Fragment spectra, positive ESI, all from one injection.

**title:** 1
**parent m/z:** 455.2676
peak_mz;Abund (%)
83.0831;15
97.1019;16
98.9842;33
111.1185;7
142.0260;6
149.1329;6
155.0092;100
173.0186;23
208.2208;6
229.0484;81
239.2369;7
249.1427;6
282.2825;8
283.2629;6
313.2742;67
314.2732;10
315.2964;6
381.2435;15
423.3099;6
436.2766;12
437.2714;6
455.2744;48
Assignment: Fragments with one fitting formula: 149.1329 C11H17+, 97.1019 C7H13+. No formula scored well. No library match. It comes off at 5.8 min.

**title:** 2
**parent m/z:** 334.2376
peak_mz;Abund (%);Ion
86.0957;15;C5H12N+
87.1006;3;
99.0825;3;
105.0340;14;C7H5O+
123.0466;7;
136.0474;5;
139.0761;3;
149.0586;100;C9H9O2+
150.0621;9;
195.0072;3;
212.0911;4;
213.0916;4;
229.0757;7;
235.1186;3;
239.0988;3;
261.0641;3;
279.2315;3;
286.8609;4;
298.2446;4;
327.0488;3;
329.8286;4;
334.2389;70;C20H32NO3+ (precursor)
Assignment: Likely formula C20H31NO3 ([M+H]+, ion C20H32NO3+). Estimated probability 0.81. It comes off at 5.0 min.

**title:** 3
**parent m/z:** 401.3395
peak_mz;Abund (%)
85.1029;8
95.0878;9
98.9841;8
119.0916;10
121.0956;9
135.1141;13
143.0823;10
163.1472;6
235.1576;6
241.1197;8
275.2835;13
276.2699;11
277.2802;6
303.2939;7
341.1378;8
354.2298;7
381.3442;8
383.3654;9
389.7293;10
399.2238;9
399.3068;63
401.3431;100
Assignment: Composition C27H45O2+; not identified further. This scan alone may not settle the call. It comes off at 8.5 min.

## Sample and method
Organism: Homo sapiens
MS platform: maXis
Material: feces
Data set: Danone fermentation study
